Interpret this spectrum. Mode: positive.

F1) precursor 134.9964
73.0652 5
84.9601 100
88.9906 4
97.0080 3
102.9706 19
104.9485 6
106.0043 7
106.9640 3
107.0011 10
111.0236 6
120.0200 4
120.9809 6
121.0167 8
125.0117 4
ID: Likely inorganic or metal-containing ion. RT 1661 s.

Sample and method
Organism or sample type: Pavona decussata
Mass spectrometer: ThermoTM Q-ExactiveTM mass spectrometer
Study design: Thermal stress bleaching of the coral Pavona decussata was modelled by heating aquarium water from 26 C to 35 C. Metabolite extracts were compared between groups by LC-MS.
Preparation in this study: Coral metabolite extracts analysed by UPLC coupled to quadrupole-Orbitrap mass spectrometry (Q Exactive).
Material: coral
Study: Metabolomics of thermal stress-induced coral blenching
